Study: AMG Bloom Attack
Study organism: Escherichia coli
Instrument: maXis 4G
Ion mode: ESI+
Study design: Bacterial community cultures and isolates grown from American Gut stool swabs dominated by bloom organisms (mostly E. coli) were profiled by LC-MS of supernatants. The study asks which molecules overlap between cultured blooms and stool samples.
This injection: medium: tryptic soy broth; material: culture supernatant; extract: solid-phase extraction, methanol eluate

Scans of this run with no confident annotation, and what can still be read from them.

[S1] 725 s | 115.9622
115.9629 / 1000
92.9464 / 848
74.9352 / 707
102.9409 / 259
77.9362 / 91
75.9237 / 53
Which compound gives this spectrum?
Likely inorganic or metal-containing ion. A better scan would help confirm this. Confidence 0.68.

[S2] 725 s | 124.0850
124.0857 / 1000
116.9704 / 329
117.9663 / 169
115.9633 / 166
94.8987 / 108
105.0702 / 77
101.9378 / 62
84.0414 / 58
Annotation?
Likely inorganic or metal-containing ion. A better scan would help confirm this. Confidence 0.64.

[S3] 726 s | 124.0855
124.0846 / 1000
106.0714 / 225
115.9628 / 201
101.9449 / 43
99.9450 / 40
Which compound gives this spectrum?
Likely inorganic or metal-containing ion. A better scan would help confirm this. Confidence 0.73.

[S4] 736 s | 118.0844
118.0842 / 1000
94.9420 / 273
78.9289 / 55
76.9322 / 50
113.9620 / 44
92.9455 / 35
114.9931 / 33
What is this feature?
Likely inorganic or metal-containing ion. A better scan would help confirm this. Confidence 0.76.

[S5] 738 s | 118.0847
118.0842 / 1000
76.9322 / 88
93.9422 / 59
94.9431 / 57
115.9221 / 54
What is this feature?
Likely inorganic or metal-containing ion. A better scan would help confirm this. Confidence 0.78.

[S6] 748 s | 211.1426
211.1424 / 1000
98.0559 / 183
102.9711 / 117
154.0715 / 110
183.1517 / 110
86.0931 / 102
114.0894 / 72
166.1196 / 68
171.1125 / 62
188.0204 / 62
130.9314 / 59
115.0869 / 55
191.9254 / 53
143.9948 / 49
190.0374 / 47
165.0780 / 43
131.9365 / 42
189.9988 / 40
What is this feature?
Ion formula C11H19N2O2+; adduct and structure open. A better scan would help confirm this.

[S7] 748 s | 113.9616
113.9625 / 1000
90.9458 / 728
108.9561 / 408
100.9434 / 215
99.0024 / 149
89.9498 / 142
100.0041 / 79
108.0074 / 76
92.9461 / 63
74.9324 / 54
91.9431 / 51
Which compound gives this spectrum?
Likely inorganic or metal-containing ion. Confidence 0.80.

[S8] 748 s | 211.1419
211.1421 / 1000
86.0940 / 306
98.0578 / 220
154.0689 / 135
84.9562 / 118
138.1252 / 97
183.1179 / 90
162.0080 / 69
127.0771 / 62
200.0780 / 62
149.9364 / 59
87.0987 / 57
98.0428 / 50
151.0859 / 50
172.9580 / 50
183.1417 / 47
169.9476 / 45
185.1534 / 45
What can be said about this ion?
Ion formula C11H19N2O2+; adduct and structure open. A better scan would help confirm this.
